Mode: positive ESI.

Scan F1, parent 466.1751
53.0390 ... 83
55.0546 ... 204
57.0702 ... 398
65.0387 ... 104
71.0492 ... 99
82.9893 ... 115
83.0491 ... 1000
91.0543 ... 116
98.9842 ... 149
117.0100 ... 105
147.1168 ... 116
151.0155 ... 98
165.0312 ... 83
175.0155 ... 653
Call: Fragments with one fitting formula: 147.1168 C11H15+, 91.0543 C7H7+, 83.0491 C5H7O+, 71.0492 C4H7O+, 65.0387 C5H5+, 57.0702 C4H9+, 55.0546 C4H7+, 53.0390 C4H5+. Ranked ion formulas (unconfirmed): C19H34NO8P2+, score 0.14. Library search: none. RT = 210 s

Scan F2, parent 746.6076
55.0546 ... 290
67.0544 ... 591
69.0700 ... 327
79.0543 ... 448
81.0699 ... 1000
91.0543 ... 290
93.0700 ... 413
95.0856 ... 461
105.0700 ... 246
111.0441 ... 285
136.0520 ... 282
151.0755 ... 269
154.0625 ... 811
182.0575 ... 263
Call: Ranked ion formulas (unconfirmed): C49H80NO4+, score 0.74; C42H85NO7P+, score 0.12. Top candidate: [M+NH4]+ of C49H76O4. If C49H80NO4+: fragments: 151.0755 C9H11O2+, 111.0441 C6H7O2+, 105.0700 C8H9+, 95.0856 C7H11+, 93.0700 C7H9+, 91.0543 C7H7+, 81.0699 C6H9+, 79.0543 C6H7+, 69.0700 C5H9+, 67.0544 C5H7+, 55.0546 C4H7+. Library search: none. RT = 210 s

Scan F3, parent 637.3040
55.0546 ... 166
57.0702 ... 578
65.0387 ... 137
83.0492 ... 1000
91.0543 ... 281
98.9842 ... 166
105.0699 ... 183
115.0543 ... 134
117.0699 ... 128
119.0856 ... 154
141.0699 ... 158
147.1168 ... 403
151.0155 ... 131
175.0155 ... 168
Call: Fragments with one fitting formula: 147.1168 C11H15+, 141.0699 C11H9+, 119.0856 C9H11+, 117.0699 C9H9+, 115.0543 C9H7+, 105.0699 C8H9+, 91.0543 C7H7+, 83.0492 C5H7O+, 65.0387 C5H5+, 57.0702 C4H9+, 55.0546 C4H7+. Ranked ion formulas (unconfirmed): C27H50NaO15+, score 0.10. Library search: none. RT = 212 s

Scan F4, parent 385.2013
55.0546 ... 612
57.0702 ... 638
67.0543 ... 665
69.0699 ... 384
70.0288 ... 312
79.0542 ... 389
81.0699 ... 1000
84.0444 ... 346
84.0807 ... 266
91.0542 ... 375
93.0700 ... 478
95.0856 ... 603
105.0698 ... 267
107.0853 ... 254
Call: Fragments with one fitting formula: 107.0853 C8H11+, 105.0698 C8H9+, 95.0856 C7H11+, 93.0700 C7H9+, 91.0542 C7H7+, 84.0807 C5H10N+, 84.0444 C4H6NO+, 81.0699 C6H9+, 79.0542 C6H7+, 70.0288 C3H4NO+, 69.0699 C5H9+, 67.0543 C5H7+, 57.0702 C4H9+, 55.0546 C4H7+. No formula scored well. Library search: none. RT = 212 s

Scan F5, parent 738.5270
55.0546 ... 794 = C4H7+
57.0702 ... 904 = C4H9+
67.0544 ... 1000 = C5H7+
69.0700 ... 788 = C5H9+
71.0856 ... 371 = C5H11+
79.0543 ... 425 = C6H7+
81.0699 ... 873 = C6H9+
83.0855 ... 309 = C6H11+
93.0699 ... 367 = C7H9+
95.0855 ... 676 = C7H11+
98.9842 ... 112 = H4O4P+
107.0855 ... 133 = C8H11+
109.1012 ... 136 = C8H13+
121.1012 ... 108 = C9H13+
Call: Tentative composition C38H77NO10P+. RT = 213 s

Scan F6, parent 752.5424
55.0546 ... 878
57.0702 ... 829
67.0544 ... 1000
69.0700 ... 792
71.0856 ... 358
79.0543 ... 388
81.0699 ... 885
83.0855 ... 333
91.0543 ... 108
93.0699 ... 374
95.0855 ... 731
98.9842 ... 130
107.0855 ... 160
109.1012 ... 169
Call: Ranked ion formulas (unconfirmed): C39H79NO10P+, score 0.55. Top candidate: [M+H]+ of C39H78NO10P. If C39H79NO10P+: assigned ions: 109.1012 C8H13+, 107.0855 C8H11+, 98.9842 H4O4P+, 95.0855 C7H11+, 93.0699 C7H9+, 91.0543 C7H7+, 83.0855 C6H11+, 81.0699 C6H9+, 79.0543 C6H7+, 71.0856 C5H11+, 69.0700 C5H9+, 67.0544 C5H7+, 57.0702 C4H9+, 55.0546 C4H7+. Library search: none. RT = 213 s

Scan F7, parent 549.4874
55.0182 ... 216 = C3H3O+
55.0546 ... 1000 = C4H7+
57.0702 ... 991 = C4H9+
67.0544 ... 927 = C5H7+
69.0700 ... 872 = C5H9+
71.0856 ... 369 = C5H11+
73.0284 ... 198 = C3H5O2+
79.0543 ... 358 = C6H7+
81.0699 ... 749 = C6H9+
83.0855 ... 275 = C6H11+
93.0699 ... 301 = C7H9+
95.0856 ... 504 = C7H11+
105.0005 ... 337
107.0492 ... 709 = C7H7O+
Call: Likely formula C35H66O5 ([M+H-H2O]+, ion C35H65O4+). Estimated probability 0.89. RT = 213 s

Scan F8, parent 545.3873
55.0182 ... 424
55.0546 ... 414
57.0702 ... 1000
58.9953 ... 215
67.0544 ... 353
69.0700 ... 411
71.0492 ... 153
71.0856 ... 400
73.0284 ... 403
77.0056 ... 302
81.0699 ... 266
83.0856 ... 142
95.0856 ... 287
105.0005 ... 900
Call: Ranked ion formulas (unconfirmed): C30H57O6S+, score 0.82. Top candidate: [M+H]+ of C30H56O6S. If C30H57O6S+: main product ions: 105.0005 C3H5O2S+, 95.0856 C7H11+, 83.0856 C6H11+, 81.0699 C6H9+, 77.0056 C2H5OS+, 73.0284 C3H5O2+, 71.0856 C5H11+, 71.0492 C4H7O+, 69.0700 C5H9+, 67.0544 C5H7+, 58.9953 C2H3S+, 57.0702 C4H9+, 55.0546 C4H7+, 55.0182 C3H3O+. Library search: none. RT = 213 s

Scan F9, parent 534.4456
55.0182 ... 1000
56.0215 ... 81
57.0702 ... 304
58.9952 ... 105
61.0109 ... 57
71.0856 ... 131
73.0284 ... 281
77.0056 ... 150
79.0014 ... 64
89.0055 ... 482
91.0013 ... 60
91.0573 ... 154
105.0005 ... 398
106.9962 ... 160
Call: Fragments with one fitting formula: 73.0284 C3H5O2+, 71.0856 C5H11+, 57.0702 C4H9+, 55.0182 C3H3O+. No formula scored well. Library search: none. RT = 213 s

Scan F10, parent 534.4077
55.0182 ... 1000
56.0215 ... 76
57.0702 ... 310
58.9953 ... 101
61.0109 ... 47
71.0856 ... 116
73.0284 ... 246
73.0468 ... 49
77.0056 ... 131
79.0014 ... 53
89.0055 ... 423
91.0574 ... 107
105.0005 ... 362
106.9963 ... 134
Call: Fragments with one fitting formula: 73.0284 C3H5O2+, 71.0856 C5H11+, 57.0702 C4H9+, 55.0182 C3H3O+. No formula scored well. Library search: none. RT = 214 s

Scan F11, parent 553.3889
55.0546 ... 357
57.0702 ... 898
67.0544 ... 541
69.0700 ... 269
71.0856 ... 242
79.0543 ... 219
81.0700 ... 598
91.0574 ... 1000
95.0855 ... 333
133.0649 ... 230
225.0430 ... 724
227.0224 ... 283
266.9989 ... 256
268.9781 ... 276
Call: Fragments with one fitting formula: 95.0855 C7H11+, 81.0700 C6H9+, 79.0543 C6H7+, 71.0856 C5H11+, 69.0700 C5H9+, 67.0544 C5H7+, 57.0702 C4H9+, 55.0546 C4H7+. No formula scored well. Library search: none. RT = 214 s

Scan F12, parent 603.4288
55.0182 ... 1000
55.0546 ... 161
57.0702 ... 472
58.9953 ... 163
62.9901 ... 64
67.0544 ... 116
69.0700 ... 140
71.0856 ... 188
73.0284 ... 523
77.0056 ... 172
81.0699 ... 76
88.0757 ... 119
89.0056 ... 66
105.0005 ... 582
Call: Fragments with one fitting formula: 88.0757 C4H10NO+, 81.0699 C6H9+, 73.0284 C3H5O2+, 71.0856 C5H11+, 69.0700 C5H9+, 67.0544 C5H7+, 57.0702 C4H9+, 55.0546 C4H7+, 55.0182 C3H3O+. No formula scored well. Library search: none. RT = 217 s

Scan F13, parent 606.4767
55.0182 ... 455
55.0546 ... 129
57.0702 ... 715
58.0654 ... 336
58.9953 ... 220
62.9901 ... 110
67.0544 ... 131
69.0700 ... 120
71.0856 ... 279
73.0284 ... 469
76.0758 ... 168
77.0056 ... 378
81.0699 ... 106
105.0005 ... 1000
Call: Fragments with one fitting formula: 81.0699 C6H9+, 76.0758 C3H10NO+, 73.0284 C3H5O2+, 71.0856 C5H11+, 69.0700 C5H9+, 67.0544 C5H7+, 58.0654 C3H8N+, 57.0702 C4H9+, 55.0546 C4H7+, 55.0182 C3H3O+. No formula scored well. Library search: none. RT = 217 s

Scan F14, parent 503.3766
55.0182 ... 351 = C3H3O+
55.0546 ... 125 = C4H7+
57.0702 ... 555 = C4H9+
58.9953 ... 252 = C2H3S+
62.9901 ... 118 = CH3OS+
67.0543 ... 76 = C5H7+
69.0700 ... 100 = C5H9+
71.0856 ... 219 = C5H11+
73.0284 ... 441 = C3H5O2+
77.0056 ... 406 = C2H5OS+
81.0699 ... 71 = C6H9+
85.1012 ... 59 = C6H13+
89.0056 ... 55 = C3H5OS+
105.0005 ... 1000 = C3H5O2S+
Call: Tentative composition C28H55O5S+. Estimated probability 0.82. RT = 218 s

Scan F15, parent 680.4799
57.0702 ... 829 = C4H9+
58.0735 ... 36
91.0543 ... 183 = C7H7+
105.0699 ... 55 = C8H9+
119.0856 ... 37
147.1168 ... 136 = C11H15+
152.0621 ... 44
153.0699 ... 111 = C12H9+
228.0934 ... 27
233.0362 ... 187 = C12H10O3P+
251.0466 ... 292 = C12H12O4P+
252.0500 ... 38
327.0779 ... 1000 = C18H16O4P+
328.0813 ... 185
Call: Tentative composition C42H67NO4P+. Another ion of the same compound would help confirm this. Estimated probability 0.79. RT = 219 s

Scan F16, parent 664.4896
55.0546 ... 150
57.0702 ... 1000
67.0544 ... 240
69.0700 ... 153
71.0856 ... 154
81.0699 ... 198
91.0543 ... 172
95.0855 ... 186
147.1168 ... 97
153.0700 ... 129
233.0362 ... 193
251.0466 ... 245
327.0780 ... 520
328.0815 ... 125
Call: Fragments with one fitting formula: 153.0700 C12H9+, 147.1168 C11H15+, 95.0855 C7H11+, 91.0543 C7H7+, 81.0699 C6H9+, 71.0856 C5H11+, 69.0700 C5H9+, 67.0544 C5H7+, 57.0702 C4H9+, 55.0546 C4H7+. Ranked ion formulas (unconfirmed): C35H71NO8P+, score 0.38. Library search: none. RT = 221 s

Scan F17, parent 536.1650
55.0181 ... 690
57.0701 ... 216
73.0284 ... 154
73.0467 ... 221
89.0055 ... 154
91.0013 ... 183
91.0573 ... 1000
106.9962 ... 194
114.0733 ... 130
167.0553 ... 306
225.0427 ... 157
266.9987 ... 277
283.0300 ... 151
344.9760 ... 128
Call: Fragments with one fitting formula: 73.0284 C3H5O2+, 57.0701 C4H9+, 55.0181 C3H3O+. No formula scored well. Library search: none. RT = 222 s

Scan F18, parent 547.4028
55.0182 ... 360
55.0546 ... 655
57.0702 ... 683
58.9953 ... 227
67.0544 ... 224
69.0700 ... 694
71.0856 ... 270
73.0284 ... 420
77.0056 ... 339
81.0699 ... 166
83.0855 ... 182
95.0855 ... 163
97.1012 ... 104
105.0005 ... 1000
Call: Ranked ion formulas (unconfirmed): C30H59O6S+, score 0.88. Top candidate: [M+H]+ of C30H58O6S. If C30H59O6S+: peaks explained: 105.0005 C3H5O2S+, 97.1012 C7H13+, 95.0855 C7H11+, 83.0855 C6H11+, 81.0699 C6H9+, 77.0056 C2H5OS+, 73.0284 C3H5O2+, 71.0856 C5H11+, 69.0700 C5H9+, 67.0544 C5H7+, 58.9953 C2H3S+, 57.0702 C4H9+, 55.0546 C4H7+, 55.0182 C3H3O+. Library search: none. RT = 224 s

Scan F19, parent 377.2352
55.0182 ... 406 = C3H3O+
55.0546 ... 194 = C4H7+
57.0702 ... 1000 = C4H9+
58.9953 ... 212 = C2H3S+
67.0544 ... 230 = C5H7+
71.0856 ... 443 = C5H11+
73.0284 ... 344 = C3H5O2+
77.0056 ... 385 = C2H5OS+
81.0699 ... 189 = C6H9+
87.0441 ... 193 = C4H7O2+
95.0856 ... 232 = C7H11+
105.0005 ... 419 = C3H5O2S+
119.0162 ... 469 = C4H7O2S+
129.0182 ... 314 = C5H5O4+
Call: Likely formula C19H36O5S ([M+H]+, ion C19H37O5S+). Estimated probability 0.81. RT = 224 s

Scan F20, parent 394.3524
53.0026 ... 59 = C3HO+
55.0182 ... 66 = C3H3O+
55.0546 ... 104 = C4H7+
57.0702 ... 1000 = C4H9+
67.0543 ... 63 = C5H7+
69.0699 ... 83 = C5H9+
71.0856 ... 468 = C5H11+
74.9900 ... 69
85.1012 ... 148 = C6H13+
89.0597 ... 490
102.9848 ... 172
120.9954 ... 63
149.0234 ... 240
150.0267 ... 140
Call: Likely formula C21H44O5 ([M+NH4]+, ion C21H48NO5+). Estimated probability 0.74. RT = 225 s.
Chance of each structure for C21H44O5 [M+NH4]+: 0.40 2-[2-[2-(2-tridecoxyethoxy)ethoxy]ethoxy]ethanol, CCCCCCCCCCCCCOCCOCCOCCOCCO; 0.60 something else

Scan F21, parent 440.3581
53.0026 ... 70 = C3HO+
55.0546 ... 131 = C4H7+
57.0702 ... 1000 = C4H9+
67.0543 ... 94 = C5H7+
69.0700 ... 105 = C5H9+
71.0856 ... 404 = C5H11+
81.0699 ... 99 = C6H9+
83.0855 ... 78 = C6H11+
85.1012 ... 180 = C6H13+
89.0597 ... 634 = C4H9O2+
95.0855 ... 101 = C7H11+
107.0856 ... 77 = C8H11+
109.1012 ... 141 = C8H13+
111.0804 ... 64 = C7H11O+
Call: [M+NH4]+ of C22H46O7; a weak lead is CCCCCCCCCCOCCOCCOCCOCCOCCOCCO or something close to it. Estimated probability 0.57. RT = 225 s.
Chance of each structure for C22H46O7 [M+NH4]+: 0.57 CCCCCCCCCCOCCOCCOCCOCCOCCOCCO; 0.43 something else

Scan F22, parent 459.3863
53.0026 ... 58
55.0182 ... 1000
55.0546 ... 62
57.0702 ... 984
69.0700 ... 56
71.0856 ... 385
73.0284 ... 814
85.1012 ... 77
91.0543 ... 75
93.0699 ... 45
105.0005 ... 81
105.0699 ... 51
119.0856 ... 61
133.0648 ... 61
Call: Fragments with one fitting formula: 119.0856 C9H11+, 105.0699 C8H9+, 91.0543 C7H7+, 85.1012 C6H13+, 73.0284 C3H5O2+, 71.0856 C5H11+, 69.0700 C5H9+, 57.0702 C4H9+, 55.0546 C4H7+, 55.0182 C3H3O+. Ranked ion formulas (unconfirmed): C27H55O3S+, score 0.43. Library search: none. RT = 226 s

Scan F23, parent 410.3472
53.0026 ... 48 = C3HO+
55.0546 ... 144 = C4H7+
57.0702 ... 1000 = C4H9+
58.0735 ... 52
67.0544 ... 84 = C5H7+
69.0700 ... 103 = C5H9+
71.0856 ... 388 = C5H11+
79.0543 ... 62 = C6H7+
81.0699 ... 88 = C6H9+
85.1012 ... 134 = C6H13+
89.0597 ... 595
93.0700 ... 45 = C7H9+
95.0855 ... 68 = C7H11+
102.9847 ... 47
Call: [M+NH4]+ of C21H44O6; a weak lead is 2-[2-[2-[2-(2-undecoxyethoxy)ethoxy]ethoxy]ethoxy]ethanol, CCCCCCCCCCCOCCOCCOCCOCCOCCO or something close to it. Class: Organooxygen compounds. Estimated probability 0.58. RT = 227 s.
Chance of each structure for C21H44O6 [M+NH4]+: 0.58 2-[2-[2-[2-(2-undecoxyethoxy)ethoxy]ethoxy]ethoxy]ethanol, CCCCCCCCCCCOCCOCCOCCOCCOCCO; 0.42 something else

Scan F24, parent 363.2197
55.0182 ... 614 = C3H3O+
55.0546 ... 56 = C4H7+
57.0702 ... 759 = C4H9+
58.0654 ... 113
58.9953 ... 177 = C2H3S+
62.9901 ... 73 = CH3OS+
71.0856 ... 257 = C5H11+
73.0284 ... 758 = C3H5O2+
76.0757 ... 56
77.0056 ... 272 = C2H5OS+
89.0056 ... 87 = C3H5OS+
102.9848 ... 63 = C3H3O2S+
105.0005 ... 1000 = C3H5O2S+
149.0234 ... 121
Call: Tentative composition C18H35O5S+. The call may need more than this one scan. Estimated probability 0.72. RT = 228 s

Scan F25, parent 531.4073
55.0182 ... 761 = C3H3O+
55.0546 ... 63 = C4H7+
57.0702 ... 672 = C4H9+
58.9953 ... 257 = C2H3S+
61.0109 ... 39
62.9901 ... 108 = CH3OS+
69.0700 ... 55 = C5H9+
71.0856 ... 235 = C5H11+
73.0284 ... 442 = C3H5O2+
77.0056 ... 369 = C2H5OS+
85.1012 ... 45 = C6H13+
86.9899 ... 39
89.0056 ... 259 = C3H5OS+
105.0005 ... 1000 = C3H5O2S+
Call: Tentative composition C30H59O5S+. Class: Carboxylic acids and derivatives. Estimated probability 0.77. RT = 229 s

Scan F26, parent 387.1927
53.0390 ... 195 = C4H5+
55.0546 ... 168 = C4H7+
57.0702 ... 367 = C4H9+
71.0492 ... 197 = C4H7O+
83.0491 ... 271 = C5H7O+
91.0543 ... 72 = C7H7+
95.0491 ... 78 = C6H7O+
98.9842 ... 49 = H4O4P+
101.0597 ... 101 = C5H9O2+
105.0699 ... 68 = C8H9+
129.0698 ... 51 = C10H9+
147.1168 ... 74 = C11H15+
175.0155 ... 1000 = C6H8O4P+
176.0189 ... 67
Call: Likely formula C19H31O6P ([M+H]+, ion C19H32O6P+). Estimated probability 0.72. RT = 230 s.
Chance of each structure for C19H31O6P [M+H]+: 0.17 CC(C)(C)c1ccc(OP2(=O)OCC(CO)(CO)CO2)c(C(C)(C)C)c1 (in silico); 0.83 something else

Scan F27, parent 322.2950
55.0182 ... 95 = C3H3O+
55.0546 ... 138 = C4H7+
57.0702 ... 1000 = C4H9+
62.0603 ... 96
67.0544 ... 136 = C5H7+
69.0700 ... 172 = C5H9+
71.0856 ... 374 = C5H11+
79.0543 ... 72 = C6H7+
81.0699 ... 116 = C6H9+
85.1012 ... 105 = C6H13+
89.0597 ... 405
91.0543 ... 71 = C7H7+
95.0855 ... 84 = C7H11+
102.9849 ... 91
Call: Tentative composition C17H40NO4+. The call may need more than this one scan. Estimated probability 0.72. RT = 230 s.
Chance of each structure for C17H36O4 [M+NH4]+: 0.31 2-[2-(2-undecoxyethoxy)ethoxy]ethanol, CCCCCCCCCCCOCCOCCOCCO; 0.04 2-[2-[2-(8-methyldecoxy)ethoxy]ethoxy]ethanol, CCC(C)CCCCCCCOCCOCCOCCO; 0.03 2-[2-[2-(9-methyldecoxy)ethoxy]ethoxy]ethanol, CC(C)CCCCCCCCOCCOCCOCCO; 0.62 something else

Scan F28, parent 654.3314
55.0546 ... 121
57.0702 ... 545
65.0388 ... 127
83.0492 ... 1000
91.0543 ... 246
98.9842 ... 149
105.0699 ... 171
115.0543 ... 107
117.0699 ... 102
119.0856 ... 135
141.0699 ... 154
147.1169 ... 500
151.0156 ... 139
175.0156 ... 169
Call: Fragments with one fitting formula: 147.1169 C11H15+, 141.0699 C11H9+, 119.0856 C9H11+, 117.0699 C9H9+, 115.0543 C9H7+, 105.0699 C8H9+, 91.0543 C7H7+, 83.0492 C5H7O+, 65.0388 C5H5+, 57.0702 C4H9+, 55.0546 C4H7+. No formula scored well. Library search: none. RT = 230 s

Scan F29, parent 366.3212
55.0182 ... 84 = C3H3O+
55.0546 ... 107 = C4H7+
57.0702 ... 1000 = C4H9+
67.0544 ... 86 = C5H7+
69.0699 ... 87 = C5H9+
71.0856 ... 349 = C5H11+
73.0284 ... 73 = C3H5O2+
81.0699 ... 80 = C6H9+
85.1012 ... 136 = C6H13+
89.0597 ... 463
91.0542 ... 96 = C7H7+
95.0856 ... 60 = C7H11+
105.0004 ... 59
105.0699 ... 58 = C8H9+
Call: Likely formula C19H40O5 ([M+NH4]+, ion C19H44NO5+). Estimated probability 0.73. RT = 231 s

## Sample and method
Species: Escherichia coli
Instrument: Exactive (Thermo Scientific)
Study design: Untargeted LC-MS metabolomics of Escherichia coli treated with eight antibacterial compounds, with blinded analysis to infer modes of action. An untreated control was followed over 4 h to show metabolome drift over time.
Study: MetaboLights MTBLS464 - GNPS Untargeted Metabolomics To Ascertain Antibiotic Modes of Action
MassIVE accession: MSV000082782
